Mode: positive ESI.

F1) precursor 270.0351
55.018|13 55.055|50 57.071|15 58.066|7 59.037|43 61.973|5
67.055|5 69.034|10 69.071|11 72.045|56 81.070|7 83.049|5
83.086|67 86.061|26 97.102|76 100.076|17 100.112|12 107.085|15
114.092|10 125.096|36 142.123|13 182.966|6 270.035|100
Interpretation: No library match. No confident formula. Fragments with one fitting formula: 72.045 C3H6NO+, 69.071 C5H9+, 69.034 C4H5O+, 67.055 C5H7+, 58.066 C3H8N+, 57.071 C4H9+, 55.055 C4H7+, 55.018 C3H3O+. Retention time: 417 s.

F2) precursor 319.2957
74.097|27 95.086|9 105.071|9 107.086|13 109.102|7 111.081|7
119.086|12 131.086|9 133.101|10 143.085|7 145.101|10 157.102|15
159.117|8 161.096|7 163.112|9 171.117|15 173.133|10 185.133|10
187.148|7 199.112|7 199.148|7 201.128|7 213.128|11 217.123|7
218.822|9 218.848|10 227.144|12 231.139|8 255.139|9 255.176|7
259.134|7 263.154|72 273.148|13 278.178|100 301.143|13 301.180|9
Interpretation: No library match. No confident formula. Fragments with one fitting formula: 119.086 C9H11+, 111.081 C7H11O+, 109.102 C8H13+, 107.086 C8H11+, 105.071 C8H9+, 95.086 C7H11+, 74.097 C4H12N+. Retention time: 417 s.

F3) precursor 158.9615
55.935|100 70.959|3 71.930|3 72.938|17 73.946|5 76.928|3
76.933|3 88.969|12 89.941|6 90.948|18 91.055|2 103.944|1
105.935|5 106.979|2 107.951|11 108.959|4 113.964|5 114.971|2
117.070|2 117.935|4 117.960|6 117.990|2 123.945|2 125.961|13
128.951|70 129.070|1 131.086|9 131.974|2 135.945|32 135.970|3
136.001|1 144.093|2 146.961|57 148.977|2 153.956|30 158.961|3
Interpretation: Reads as inorganic or metal-containing ion. Retention time: 415 s.

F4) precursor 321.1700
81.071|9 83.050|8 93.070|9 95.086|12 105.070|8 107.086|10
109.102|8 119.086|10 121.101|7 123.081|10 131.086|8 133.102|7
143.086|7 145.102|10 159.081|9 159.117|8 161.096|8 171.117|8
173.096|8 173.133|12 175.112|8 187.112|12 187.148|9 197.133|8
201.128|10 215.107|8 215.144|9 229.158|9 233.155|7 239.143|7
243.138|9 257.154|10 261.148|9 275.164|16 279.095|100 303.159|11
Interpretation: C18H25O5+; most likely C18H24O5 as [M+H]+. No structure assigned. Retention time: 408 s.

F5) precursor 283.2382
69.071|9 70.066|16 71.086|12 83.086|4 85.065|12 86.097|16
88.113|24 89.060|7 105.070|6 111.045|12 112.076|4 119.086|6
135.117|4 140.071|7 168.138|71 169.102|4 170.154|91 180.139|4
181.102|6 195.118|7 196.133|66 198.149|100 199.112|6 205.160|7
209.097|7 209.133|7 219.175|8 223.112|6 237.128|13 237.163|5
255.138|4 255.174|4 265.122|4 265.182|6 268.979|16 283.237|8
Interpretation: C16H31N2O2+; most likely C16H30N2O2 as [M+H]+. No structure assigned. Retention time: 415 s.
Annotated peaks: 283.237 precursor | 219.175 C15H23O+ (loss of CH8N2O) | 205.160 C14H21O+ (loss of C2H10N2O) | 198.149 C11H20NO2+ (loss of C5H11N) | 196.133 C11H18NO2+ (loss of C5H13N) | 180.139 C11H18NO+ (loss of C5H13NO) | 170.154 C10H20NO+ (loss of C6H11NO) | 168.138 C10H18NO+ (loss of C6H13NO) | 140.071 C7H10NO2+ (loss of C9H21N) | 135.117 C10H15+ (loss of C6H16N2O2) | 119.086 C9H11+ (loss of C7H20N2O2) | 111.045 C6H7O2+ (loss of C10H24N2) | 105.070 C8H9+ (loss of C8H22N2O2) | 88.113 C5H14N+ (loss of C11H17NO2) | 86.097 C5H12N+ (loss of C11H19NO2) | 85.065 C5H9O+ (loss of C11H22N2O) | 83.086 C6H11+ | 71.086 C5H11+ | 70.066 C4H8N+ | 69.071 C5H9+

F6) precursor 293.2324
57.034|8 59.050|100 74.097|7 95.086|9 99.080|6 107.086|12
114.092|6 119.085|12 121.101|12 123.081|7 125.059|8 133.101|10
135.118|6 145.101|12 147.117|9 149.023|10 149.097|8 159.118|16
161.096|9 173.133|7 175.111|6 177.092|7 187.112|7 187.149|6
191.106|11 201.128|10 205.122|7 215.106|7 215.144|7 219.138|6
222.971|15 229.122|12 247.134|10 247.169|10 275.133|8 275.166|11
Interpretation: Best ion formula, uncertain: C15H33O5+. Retention time: 411 s.
Annotated peaks: 159.118 C12H15+ (loss of C3H18O5) | 149.097 C10H13O+ (loss of C5H20O4) | 147.117 C11H15+ (loss of C4H18O5) | 145.101 C11H13+ (loss of C4H20O5) | 135.118 C10H15+ (loss of C5H18O5) | 133.101 C10H13+ (loss of C5H20O5) | 125.059 C7H9O2+ (loss of C8H24O3) | 123.081 C8H11O+ (loss of C7H22O4) | 121.101 C9H13+ (loss of C6H20O5) | 119.085 C9H11+ (loss of C6H22O5) | 107.086 C8H11+ (loss of C7H22O5) | 99.080 C6H11O+ (loss of C9H22O4) | 95.086 C7H11+ (loss of C8H22O5) | 59.050 C3H7O+ | 57.034 C3H5O+

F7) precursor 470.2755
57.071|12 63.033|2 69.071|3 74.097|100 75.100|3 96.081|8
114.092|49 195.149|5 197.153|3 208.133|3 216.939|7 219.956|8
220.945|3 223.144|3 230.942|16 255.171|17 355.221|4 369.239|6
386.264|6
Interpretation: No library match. No confident formula. Fragments with one fitting formula: 114.092 C6H12NO+, 96.081 C6H10N+, 74.097 C4H12N+. Retention time: 411 s.

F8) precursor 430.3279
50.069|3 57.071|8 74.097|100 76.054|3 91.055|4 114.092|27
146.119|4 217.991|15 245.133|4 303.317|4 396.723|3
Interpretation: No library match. Ranked ion formulas (unconfirmed): C22H44N3O5+ 0.43. Fragments with one fitting formula: 114.092 C6H12NO+, 74.097 C4H12N+. Retention time: 408 s.

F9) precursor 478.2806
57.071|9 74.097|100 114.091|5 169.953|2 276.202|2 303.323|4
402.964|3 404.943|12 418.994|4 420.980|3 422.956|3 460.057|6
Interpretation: Best ion formula, uncertain: C26H40NO7+. This scan alone may not settle the call. Retention time: 411 s.
Annotated peaks: 114.091 C6H12NO+ | 74.097 C4H12N+ | 57.071 C4H9+

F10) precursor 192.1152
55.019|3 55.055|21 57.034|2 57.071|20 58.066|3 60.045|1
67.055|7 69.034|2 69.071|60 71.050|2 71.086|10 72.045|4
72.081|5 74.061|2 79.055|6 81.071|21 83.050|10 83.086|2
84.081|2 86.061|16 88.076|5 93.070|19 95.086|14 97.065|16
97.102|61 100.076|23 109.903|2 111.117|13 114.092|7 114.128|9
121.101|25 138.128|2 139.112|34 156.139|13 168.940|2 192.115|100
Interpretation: Best ion formula, uncertain: C9H19ClNO+. The call may need more than this one scan. Retention time: 414 s.
Possible structures for C9H18ClNO [M+H]+ (probability): N-(4-chlorobutyl)pentanamide, CCCCC(=O)NCCCCCl (0.31) | N-(4-chlorobutyl)-3-methylbutanamide, CC(C)CC(=O)NCCCCCl (0.13) | other (0.56)
Annotated peaks: 192.115 precursor | 156.139 C9H18NO+ (loss of HCl) | 138.128 C9H16N+ (loss of H3ClO) | 114.128 C7H16N+ (loss of C2H3ClO) | 114.092 C6H12NO+ (loss of C3H7Cl) | 111.117 C8H15+ (loss of CH4ClNO) | 100.076 C5H10NO+ (loss of C4H9Cl) | 97.102 C7H13+ (loss of C2H6ClNO) | 97.065 C6H9O+ (loss of C3H10ClN) | 95.086 C7H11+ (loss of C2H8ClNO) | 93.070 C7H9+ (loss of C2H10ClNO) | 88.076 C4H10NO+ (loss of C5H9Cl) | 86.061 C4H8NO+ (loss of C5H11Cl) | 83.050 C5H7O+ (loss of C4H12ClN) | 81.071 C6H9+ (loss of C3H10ClNO) | 79.055 C6H7+ (loss of C3H12ClNO) | 72.081 C4H10N+ (loss of C5H9ClO) | 72.045 C3H6NO+ (loss of C6H13Cl) | 71.086 C5H11+ (loss of C4H8ClNO) | 69.071 C5H9+ (loss of C4H10ClNO) | 67.055 C5H7+ (loss of C4H12ClNO) | 58.066 C3H8N+ (loss of C6H11ClO) | 57.071 C4H9+ (loss of C5H10ClNO) | 55.055 C4H7+ (loss of C5H12ClNO) | 55.019 C3H3O+ (loss of C6H16ClN)

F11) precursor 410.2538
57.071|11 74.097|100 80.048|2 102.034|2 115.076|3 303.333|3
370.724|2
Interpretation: Best ion formula, uncertain: C22H36NO6+. Retention time: 420 s.
Possible structures for C22H35NO6 [M+H]+ (probability): CCCCNC(=O)C1OC2OC3(CCCCC3)OC2C2OC3(CCCCC3)OC12 (0.25) | other (0.75)
Annotated peaks: 74.097 C4H12N+ | 57.071 C4H9+

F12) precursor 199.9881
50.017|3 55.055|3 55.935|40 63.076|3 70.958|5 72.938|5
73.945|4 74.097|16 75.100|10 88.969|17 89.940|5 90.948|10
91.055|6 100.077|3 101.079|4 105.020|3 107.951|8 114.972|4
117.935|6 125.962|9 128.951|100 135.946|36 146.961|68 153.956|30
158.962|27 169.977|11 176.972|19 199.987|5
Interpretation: Reads as inorganic or metal-containing ion. Retention time: 410 s.

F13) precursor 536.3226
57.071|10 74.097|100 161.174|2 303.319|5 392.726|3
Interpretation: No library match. No confident formula. Fragments with one fitting formula: 74.097 C4H12N+, 57.071 C4H9+. Retention time: 422 s.

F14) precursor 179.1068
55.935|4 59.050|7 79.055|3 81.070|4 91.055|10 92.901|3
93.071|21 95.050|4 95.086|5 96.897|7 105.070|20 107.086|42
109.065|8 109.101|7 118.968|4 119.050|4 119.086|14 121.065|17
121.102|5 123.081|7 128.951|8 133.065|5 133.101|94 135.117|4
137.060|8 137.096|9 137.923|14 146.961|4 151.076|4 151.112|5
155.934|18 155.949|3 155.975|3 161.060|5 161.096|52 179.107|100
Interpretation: C11H15O2+; most likely C11H14O2 as [M+H]+. No structure assigned. Retention time: 410 s.
Annotated peaks: 179.107 precursor | 161.096 C11H13O+ (loss of H2O) | 151.112 C10H15O+ (loss of CO) | 151.076 C9H11O2+ (loss of C2H4) | 137.096 C9H13O+ (loss of C2H2O) | 137.060 C8H9O2+ (loss of C3H6) | 135.117 C10H15+ (loss of CO2) | 133.101 C10H13+ (loss of CH2O2) | 133.065 C9H9O+ (loss of C2H6O) | 123.081 C8H11O+ (loss of C3H4O) | 121.102 C9H13+ (loss of C2H2O2) | 121.065 C8H9O+ (loss of C3H6O) | 119.086 C9H11+ (loss of C2H4O2) | 109.101 C8H13+ (loss of C3H2O2) | 109.065 C7H9O+ (loss of C4H6O) | 107.086 C8H11+ (loss of C3H4O2) | 105.070 C8H9+ (loss of C3H6O2) | 95.086 C7H11+ (loss of C4H4O2) | 93.071 C7H9+ (loss of C4H6O2) | 91.055 C7H7+ (loss of C4H8O2) | 81.070 C6H9+ (loss of C5H6O2) | 59.050 C3H7O+ (loss of C8H8O)

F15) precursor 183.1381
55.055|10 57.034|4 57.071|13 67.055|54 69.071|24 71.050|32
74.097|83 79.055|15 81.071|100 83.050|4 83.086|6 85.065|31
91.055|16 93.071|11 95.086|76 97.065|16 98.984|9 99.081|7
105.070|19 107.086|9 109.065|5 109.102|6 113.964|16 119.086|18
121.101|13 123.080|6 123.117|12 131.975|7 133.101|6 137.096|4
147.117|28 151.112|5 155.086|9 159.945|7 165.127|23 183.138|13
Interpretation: C11H19O2+; most likely C11H18O2 as [M+H]+. No structure assigned. Retention time: 416 s.
Annotated peaks: 183.138 precursor | 165.127 C11H17O+ (loss of H2O) | 151.112 C10H15O+ (loss of CH4O) | 147.117 C11H15+ (loss of 2 H2O) | 137.096 C9H13O+ (loss of C2H6O) | 133.101 C10H13+ (loss of CH6O2) | 123.117 C9H15+ (loss of C2H4O2) | 123.080 C8H11O+ (loss of C3H8O) | 121.101 C9H13+ (loss of C2H6O2) | 119.086 C9H11+ (loss of C2H8O2) | 109.102 C8H13+ (loss of C3H6O2) | 109.065 C7H9O+ (loss of C4H10O) | 107.086 C8H11+ (loss of C3H8O2) | 105.070 C8H9+ (loss of C3H10O2) | 99.081 C6H11O+ (loss of C5H8O) | 97.065 C6H9O+ (loss of C5H10O) | 95.086 C7H11+ (loss of C4H8O2) | 93.071 C7H9+ (loss of C4H10O2) | 91.055 C7H7+ (loss of C4H12O2) | 85.065 C5H9O+ (loss of C6H10O) | 83.086 C6H11+ (loss of C5H8O2) | 83.050 C5H7O+ (loss of C6H12O) | 81.071 C6H9+ (loss of C5H10O2) | 79.055 C6H7+ (loss of C5H12O2) | 71.050 C4H7O+ (loss of C7H12O) | 69.071 C5H9+ (loss of C6H10O2) | 67.055 C5H7+ (loss of C6H12O2) | 57.071 C4H9+ (loss of C7H10O2) | 57.034 C3H5O+ (loss of C8H14O) | 55.055 C4H7+ (loss of C7H12O2)

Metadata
Source given for the study: environmental samples
Instrument: Q Exactive HF
Preparation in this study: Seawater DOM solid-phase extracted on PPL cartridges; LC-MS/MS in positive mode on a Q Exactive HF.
This injection: material: seawater dissolved organic matter; method: LC-MS/MS positive mode, Q Exactive HF; extract: PPL solid-phase extraction; setting: incubation experiment E1
Dataset: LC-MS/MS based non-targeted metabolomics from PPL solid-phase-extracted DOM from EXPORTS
Tags: DOM, LC-MS/MS
